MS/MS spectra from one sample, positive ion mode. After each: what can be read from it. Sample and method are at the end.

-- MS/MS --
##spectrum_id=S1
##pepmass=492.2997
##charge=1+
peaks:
73.029 <6> "C3H5O2+"
73.065 <4>
87.044 <100> "C4H7O2+"
89.060 <29> "C4H9O2+"
95.049 <4> "C6H7O+"
113.060 <18> "C6H9O2+"
131.070 <12> "C6H11O3+"
133.086 <16>
157.086 <4> "C8H13O3+"
175.096 <5> "C8H15O4+"
Result: Tentatively OCCOCCOCCOCCOCCOOCCOCCOCCOCCOCCO or a related isomer (C20H42O12, [M+NH4]+). Confidence 0.52. Elutes at 113 s.
Possible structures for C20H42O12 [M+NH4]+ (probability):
- OCCOCCOCCOCCOCCOOCCOCCOCCOCCOCCO: 20%
- none of these: 80%

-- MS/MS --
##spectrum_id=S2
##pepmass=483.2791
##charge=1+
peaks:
59.050 <4> "C3H7O+"
69.034 <4>
73.029 <6> "C3H5O2+"
73.065 <4> "C4H9O+"
87.044 <100> "C4H7O2+"
89.060 <22> "C4H9O2+"
95.049 <4> "C6H7O+"
113.060 <22> "C6H9O2+"
131.070 <7> "C6H11O3+"
133.086 <8>
Result: Ion formula probably C22H43O11+. Confidence 0.80. Elutes at 124 s.

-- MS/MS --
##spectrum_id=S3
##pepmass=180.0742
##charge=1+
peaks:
69.034 <7> "C4H5O+ (loss of C2H6N3NaO)"
73.029 <33> "C3H5O2+ (loss of C3H6N3Na)"
85.028 <8> "C4H5O2+ (loss of C2H6N3Na)"
101.060 <36> "C5H9O2+ (loss of CH2N3Na)"
111.968 <36>
127.039 <7>
129.979 <15>
157.018 <9>
157.974 <10>
180.075 <100> "precursor"
Result: Ion C6H11N3NaO2+, likely [M+Na]+ of C6H11N3O2; structure open. Another ion of the same compound would help confirm this. Confidence 0.77. Elutes at 23 s.

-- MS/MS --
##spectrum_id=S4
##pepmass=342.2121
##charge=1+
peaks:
87.044 <100> "C4H7O2+"
89.060 <42> "C4H9O2+"
103.039 <49> "C4H7O3+"
131.070 <28> "C6H11O3+"
133.086 <22>
147.065 <7> "C6H11O4+ (loss of C8H21NO4)"
175.096 <13> "C8H15O4+ (loss of C6H17NO4)"
177.112 <11> "C8H17O4+ (loss of C6H15NO4)"
251.148 <7> "C11H23O6+ (loss of C3H9NO2)"
297.154 <39> "C12H25O8+ (loss of C2H7N)"
Result: Tentatively CCOC(=O)COCCOCCOCCOCCOCCO or a related isomer (C14H28O8, [M+NH4]+). Confidence 0.51. Elutes at 91 s.
Possible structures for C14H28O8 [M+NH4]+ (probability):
- CCOC(=O)COCCOCCOCCOCCOCCO: 42%
- none of these: 58%

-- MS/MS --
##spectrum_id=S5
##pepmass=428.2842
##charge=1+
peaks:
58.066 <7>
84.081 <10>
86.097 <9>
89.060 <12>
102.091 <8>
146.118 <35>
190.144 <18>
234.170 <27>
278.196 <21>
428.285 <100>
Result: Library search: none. Ranked ion formulas (unconfirmed): C19H42NO9+ (94% of fragment height). Small ions: 146.118 C7H16NO2+, 102.091 C5H12NO+, 89.060 C4H9O2+, 86.097 C5H12N+, 84.081 C5H10N+, 58.066 C3H8N+. Often a marker: 89.060 (polyethylene glycol unit), 86.097 (leucine or isoleucine immonium), 84.081 (lysine or pipecolate immonium); isomers are possible. Elutes at 91 s.

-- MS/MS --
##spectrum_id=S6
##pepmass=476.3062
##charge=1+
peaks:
87.044 <100> "C4H7O2+"
89.060 <30> "C4H9O2+ (*CCOCCO)"
113.060 <16> "C6H9O2+"
131.070 <17> "C6H11O3+"
133.086 <19>
175.097 <7> "C8H15O4+"
177.112 <6> "C8H17O4+ (*CCOCCOCCOCCO)"
219.123 <7> "C10H19O5+"
395.227 <7> "C18H35O9+ (loss of C2H11NO2)"
476.307 <6> "precursor"
Result: Likely decaethylene glycol, OCCOCCOCCOCCOCCOCCOCCOCCOCCOCCO (C20H42O11, [M+NH4]+). Likely class: Organooxygen compounds. Confidence 0.73. Elutes at 110 s.
Possible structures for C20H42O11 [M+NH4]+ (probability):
- decaethylene glycol, OCCOCCOCCOCCOCCOCCOCCOCCOCCOCCO: 73%
- COC(COCCOCCOCCOCCOCCOCCOCCOCCO)OC: 3%
- none of these: 24%

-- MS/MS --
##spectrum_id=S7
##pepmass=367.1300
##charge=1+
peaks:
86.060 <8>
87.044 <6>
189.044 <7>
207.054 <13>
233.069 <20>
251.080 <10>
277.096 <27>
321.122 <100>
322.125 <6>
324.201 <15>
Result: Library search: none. Ranked ion formulas (unconfirmed): C20H19N2O5+ (69% of fragment height). Top candidate: [M+H]+ of C20H18N2O5. Under C20H19N2O5+: fragment formulas: 321.122 C19H17N2O3+, 251.080 C15H11N2O2+, 87.044 C4H7O2+, 86.060 C4H8NO+. Elutes at 87 s.

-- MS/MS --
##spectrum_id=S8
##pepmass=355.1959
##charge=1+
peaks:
59.050 <27> "C3H7O+"
73.029 <3>
87.044 <4> "C4H7O2+"
89.060 <40> "C4H9O2+"
117.055 <100> "C5H9O3+"
118.058 <2>
133.086 <19>
161.081 <6> "C7H13O4+ (loss of C8H18O5)"
177.112 <3>
Result: Tentatively COC(=O)COCCOCCOCCOCCOCCOCCO (C15H30O9, [M+H]+). Likely class: Carboxylic acids and derivatives. Confidence 0.62. Elutes at 117 s.
Possible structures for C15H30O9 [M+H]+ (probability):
- COC(=O)COCCOCCOCCOCCOCCOCCO: 62%
- none of these: 38%

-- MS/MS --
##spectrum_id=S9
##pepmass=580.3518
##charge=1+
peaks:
73.029 <5> "C3H5O2+"
73.065 <4> "C4H9O+"
87.044 <100> "C4H7O2+"
89.060 <42> "C4H9O2+"
95.049 <5> "C6H7O+"
113.060 <22> "C6H9O2+"
131.070 <11> "C6H11O3+"
133.086 <23>
157.086 <5> "C8H13O3+"
177.112 <6> "C8H17O4+"
Result: Ion formula probably C24H54NO14+. Likely class: Organooxygen compounds. Confidence 0.66. Elutes at 121 s.
Possible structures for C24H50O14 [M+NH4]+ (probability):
- OCCOCCOCCOCCOCCOCCOCCOCCOCCOCCOCCOCCOO: 20%
- OCCOCCOCCOCCOCCOCCOOCCOCCOCCOCCOCCOCCO: 4%
- none of these: 76%

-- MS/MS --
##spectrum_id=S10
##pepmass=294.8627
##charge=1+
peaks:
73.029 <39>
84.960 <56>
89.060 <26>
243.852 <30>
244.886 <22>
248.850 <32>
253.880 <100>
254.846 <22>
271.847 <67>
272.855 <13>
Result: Likely inorganic or metal-containing ion. Confidence 0.80. Elutes at 44 s.

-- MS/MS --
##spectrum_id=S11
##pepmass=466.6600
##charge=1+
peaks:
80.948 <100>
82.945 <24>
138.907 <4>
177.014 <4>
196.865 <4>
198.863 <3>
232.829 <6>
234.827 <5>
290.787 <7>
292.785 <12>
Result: Likely inorganic or metal-containing ion. Confidence 0.80. Elutes at 19 s.

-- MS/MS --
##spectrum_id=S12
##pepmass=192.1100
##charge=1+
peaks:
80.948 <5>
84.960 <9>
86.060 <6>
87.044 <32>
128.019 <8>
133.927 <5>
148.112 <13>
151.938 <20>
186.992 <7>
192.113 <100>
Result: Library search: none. No confident formula. Small ions: 86.060 C4H8NO+. Elutes at 25 s.

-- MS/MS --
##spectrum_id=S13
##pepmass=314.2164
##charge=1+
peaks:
59.050 <43> "C3H7O+"
87.044 <77> "C4H7O2+"
89.060 <100> "C4H9O2+"
103.075 <49> "C5H11O2+"
117.055 <32> "C5H9O3+ (loss of C8H23NO4)"
131.070 <44> "C6H11O3+ (loss of C7H21NO4)"
133.086 <44>
149.060 <18> "C9H9O2+ (loss of C4H23NO5)"
175.097 <29>
177.112 <19>
Result: Ion formula probably C13H32NO7+. Likely class: Organooxygen compounds. Confidence 0.74. Elutes at 111 s.

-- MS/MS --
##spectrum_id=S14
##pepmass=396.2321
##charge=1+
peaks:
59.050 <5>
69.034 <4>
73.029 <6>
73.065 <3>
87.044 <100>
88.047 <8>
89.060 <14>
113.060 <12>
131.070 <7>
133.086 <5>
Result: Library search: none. No confident formula. Small ions: 131.070 C6H11O3+, 113.060 C6H9O2+, 89.060 C4H9O2+, 87.044 C4H7O2+, 73.029 C3H5O2+. Elutes at 111 s.

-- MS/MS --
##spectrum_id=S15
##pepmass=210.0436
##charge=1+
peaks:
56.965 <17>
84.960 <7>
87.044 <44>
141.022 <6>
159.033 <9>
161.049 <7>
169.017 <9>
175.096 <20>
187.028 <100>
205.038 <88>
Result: Likely calcium adduct ion: CaC8H12NO3+. Confidence 0.65. Elutes at 52 s.

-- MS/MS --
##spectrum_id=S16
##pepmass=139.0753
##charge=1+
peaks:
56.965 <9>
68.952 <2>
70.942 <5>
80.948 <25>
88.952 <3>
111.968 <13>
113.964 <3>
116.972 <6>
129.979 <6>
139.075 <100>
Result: Ion formula probably C8H11O2+. Elutes at 24 s.

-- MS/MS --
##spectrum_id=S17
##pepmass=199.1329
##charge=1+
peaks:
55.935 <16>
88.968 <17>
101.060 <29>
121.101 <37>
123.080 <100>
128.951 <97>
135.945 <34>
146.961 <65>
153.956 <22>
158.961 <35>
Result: Ion C11H19O3+, likely [M+H]+ of C11H18O3; structure open. Some main peaks are unassigned, so the spectrum may be mixed. Elutes at 111 s.

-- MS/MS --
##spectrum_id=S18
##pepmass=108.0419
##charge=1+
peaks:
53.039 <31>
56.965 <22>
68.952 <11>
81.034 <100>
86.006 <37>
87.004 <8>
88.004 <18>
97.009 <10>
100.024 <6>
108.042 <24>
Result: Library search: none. No confident formula. Small ions: 53.039 C4H5+. Elutes at 23 s.

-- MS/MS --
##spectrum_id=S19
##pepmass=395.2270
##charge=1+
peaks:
59.050 <4> "C3H7O+"
69.034 <4>
73.029 <5> "C3H5O2+"
73.065 <4>
87.044 <100> "C4H7O2+"
89.060 <13> "C4H9O2+"
95.049 <3>
113.060 <12> "C6H9O2+"
131.070 <8> "C6H11O3+"
133.086 <4>
Result: Ion C18H35O9+, likely [M+H]+ of C18H34O9; structure open. Confidence 0.85. Elutes at 117 s.
Possible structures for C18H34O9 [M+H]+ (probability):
- C=COCCOCCOCCOCCOCCOCCOCCOC(C)=O: 17%
- C=COCCOCCOCCOCCOCCOCCOCCC(=O)OC: 5%
- C#COCCOCCOCCOCCOCCOCCOCCOCCO: 4%
- CC(=O)OCCOCCOCCOCCOCCOCC1COC(C)(C)O1 (in silico): 3%
- none of these: 71%

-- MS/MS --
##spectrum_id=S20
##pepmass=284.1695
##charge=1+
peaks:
59.050 <18> "C3H7O+"
87.044 <4>
89.060 <27> "C4H9O2+ (loss of C7H17NO5)"
117.055 <100> "C5H9O3+ (loss of C6H17NO4)"
118.058 <2>
121.086 <2>
131.070 <2>
133.086 <18>
161.081 <6>
267.143 <18> "C11H23O7+ (loss of NH3)"
Result: Tentatively COC(=O)COCCOCCOCCOCCO (C11H22O7, [M+NH4]+). Likely class: Carboxylic acids and derivatives. Confidence 0.69. Elutes at 99 s.
Possible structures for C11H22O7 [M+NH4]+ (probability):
- COC(=O)COCCOCCOCCOCCO: 69%
- none of these: 31%

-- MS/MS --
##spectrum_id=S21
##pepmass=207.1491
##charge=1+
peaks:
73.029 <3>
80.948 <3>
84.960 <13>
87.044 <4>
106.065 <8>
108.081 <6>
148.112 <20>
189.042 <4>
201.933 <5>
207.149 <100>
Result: Ion C12H19N2O+, likely [M+H]+ of C12H18N2O; structure open. Elutes at 31 s.

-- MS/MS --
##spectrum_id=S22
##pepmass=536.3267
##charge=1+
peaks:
73.029 <5> "C3H5O2+"
87.044 <100> "C4H7O2+"
89.060 <37> "C4H9O2+"
95.049 <4> "C6H7O+"
113.060 <20> "C6H9O2+"
131.070 <12> "C6H11O3+"
133.086 <19>
157.086 <5> "C8H13O3+"
175.096 <4> "C8H15O4+"
177.112 <5> "C8H17O4+"
Result: Ion C22H50NO13+, likely [M+NH4]+ of C22H46O13; structure open. Likely class: Organooxygen compounds. Confidence 0.84. Elutes at 117 s.

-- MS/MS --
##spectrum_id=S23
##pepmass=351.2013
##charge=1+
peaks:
59.050 <4> "C3H7O+"
69.034 <4>
73.029 <5> "C3H5O2+"
73.065 <4>
87.044 <100> "C4H7O2+"
89.060 <12> "C4H9O2+"
95.049 <2>
113.060 <10> "C6H9O2+"
131.070 <7> "C6H11O3+"
133.086 <4>
Result: Ion C16H31O8+, likely [M+H]+ of C16H30O8; structure open. Confidence 0.86. Elutes at 103 s.

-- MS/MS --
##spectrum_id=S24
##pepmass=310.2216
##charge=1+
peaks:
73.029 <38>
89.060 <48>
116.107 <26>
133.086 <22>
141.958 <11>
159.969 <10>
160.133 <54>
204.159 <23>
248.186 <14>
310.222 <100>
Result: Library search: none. Ranked ion formulas (unconfirmed): C14H32NO6+ (75% of fragment height). Small ions: 160.133 C8H18NO2+, 89.060 C4H9O2+, 73.029 C3H5O2+. Often a marker: 89.060 (polyethylene glycol unit); isomers are possible. Elutes at 32 s.

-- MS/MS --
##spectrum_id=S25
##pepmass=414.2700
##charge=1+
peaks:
87.044 <18> "C4H7O2+"
89.060 <86> "C4H9O2+"
102.091 <8> "C5H12NO+"
133.086 <41>
177.112 <9> "C8H17O4+"
190.144 <6> "C9H20NO3+"
234.170 <18> "C11H24NO4+ (loss of C7H16O5)"
278.196 <4> "C13H28NO5+ (loss of C5H12O4)"
366.249 <3>
414.270 <100> "precursor"
Result: Ion formula probably C18H40NO9+. Another ion of the same compound would help confirm this. Confidence 0.67. Elutes at 96 s.

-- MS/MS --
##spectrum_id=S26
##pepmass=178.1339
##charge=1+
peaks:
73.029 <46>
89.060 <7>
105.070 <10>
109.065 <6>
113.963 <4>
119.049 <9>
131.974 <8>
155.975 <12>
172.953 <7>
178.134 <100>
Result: Ion formula probably C10H16N3+. The call may need more than this one scan. Elutes at 96 s.

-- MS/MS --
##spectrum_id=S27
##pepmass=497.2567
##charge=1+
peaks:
87.044 <1>
365.148 <1>
479.246 <51> "C20H40NaO11+ (loss of H2O)"
480.249 <5>
497.256 <100> "precursor"
Result: Tentatively OCCOCCOCCOCCOCCOOCCOCCOCCOCCOCCO or a related isomer (C20H42O12, [M+Na]+). Likely class: Organooxygen compounds. Another ion of the same compound would help confirm this. Confidence 0.52. Elutes at 116 s.

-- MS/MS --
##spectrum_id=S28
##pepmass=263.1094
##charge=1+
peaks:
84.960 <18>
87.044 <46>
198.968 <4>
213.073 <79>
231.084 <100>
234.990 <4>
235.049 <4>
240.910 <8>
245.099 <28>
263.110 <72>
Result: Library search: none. Ranked ion formulas (unconfirmed): C15H19O2S+ (56% of fragment height). Under C15H19O2S+: fragment formulas: 245.099 C15H17OS+, 231.084 C14H15OS+, 213.073 C14H13S+, 87.044 C4H7O2+. Losses from the precursor: H2O to 245.099, CH4O to 231.084. Elutes at 38 s.

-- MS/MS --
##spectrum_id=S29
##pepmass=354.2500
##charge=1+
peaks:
73.029 <36> "C3H5O2+"
89.060 <53> "C4H9O2+"
98.097 <10> "C6H12N+"
116.107 <14> "C6H14NO+"
133.086 <28>
160.133 <30> "C8H18NO2+ (loss of C8H18O5)"
204.159 <42> "C10H22NO3+ (loss of C6H14O4)"
248.185 <30> "C12H26NO4+ (loss of C4H10O3)"
292.212 <8> "C14H30NO5+ (loss of C2H6O2)"
354.249 <100> "precursor"
Result: Ion formula probably C16H36NO7+. Confidence 0.51. Elutes at 54 s.

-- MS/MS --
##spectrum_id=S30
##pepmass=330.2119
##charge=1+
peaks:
87.044 <100> "C4H7O2+"
89.060 <23> "C4H9O2+"
90.063 <4>
103.039 <10> "C4H7O3+"
131.070 <17> "C6H11O3+ (loss of C7H21NO5)"
133.086 <15>
175.097 <17> "C8H15O4+ (loss of C5H17NO4)"
219.124 <17> "C10H19O5+ (loss of C3H13NO3)"
237.133 <5> "C10H21O6+ (loss of C3H11NO2)"
284.179 <4>
Result: Ion C13H32NO8+, likely [M+NH4]+ of C13H28O8; structure open. Likely class: Organooxygen compounds. Confidence 0.83. Elutes at 75 s.
Possible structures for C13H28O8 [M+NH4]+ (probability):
- COC(O)COCCOCCOCCOCCOCCO: 34%
- none of these: 66%

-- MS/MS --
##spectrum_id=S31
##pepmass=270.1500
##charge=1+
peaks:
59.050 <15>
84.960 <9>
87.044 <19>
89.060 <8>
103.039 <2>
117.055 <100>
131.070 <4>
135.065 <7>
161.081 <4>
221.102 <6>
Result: Ion formula probably C17H20NO2+. A better scan would help confirm this. Some main peaks are unassigned, so the spectrum may be mixed. Elutes at 93 s.

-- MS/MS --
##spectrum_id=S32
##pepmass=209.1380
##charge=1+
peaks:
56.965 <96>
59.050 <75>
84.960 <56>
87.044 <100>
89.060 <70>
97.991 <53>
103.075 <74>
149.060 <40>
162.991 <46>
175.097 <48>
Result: Tentatively COCCOCCOCCOCCO or a related isomer (C9H20O5, [M+H]+). Elutes at 82 s.

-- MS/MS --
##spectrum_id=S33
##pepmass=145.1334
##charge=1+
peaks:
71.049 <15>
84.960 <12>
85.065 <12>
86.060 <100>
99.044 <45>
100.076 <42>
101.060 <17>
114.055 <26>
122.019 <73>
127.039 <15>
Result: Ion C7H17N2O+, likely [M+H]+ of C7H16N2O; structure open. Some main peaks are unassigned, so the spectrum may be mixed. Elutes at 33 s.

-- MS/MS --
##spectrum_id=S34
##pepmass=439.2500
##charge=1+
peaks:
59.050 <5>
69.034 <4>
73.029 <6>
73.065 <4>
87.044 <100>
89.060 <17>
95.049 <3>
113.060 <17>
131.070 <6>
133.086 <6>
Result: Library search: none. Ranked ion formulas (unconfirmed): C27H35O5+ (96% of fragment height). Small ions: 131.070 C6H11O3+, 89.060 C4H9O2+, 87.044 C4H7O2+, 73.029 C3H5O2+. Often a marker: 89.060 (polyethylene glycol unit); isomers are possible. Elutes at 120 s.

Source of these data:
Source given for the study: environmental samples
Instrument: Q Exactive
Preparation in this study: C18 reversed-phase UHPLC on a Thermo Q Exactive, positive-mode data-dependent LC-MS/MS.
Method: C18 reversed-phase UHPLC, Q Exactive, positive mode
Study: EMP 500 Metabolomics
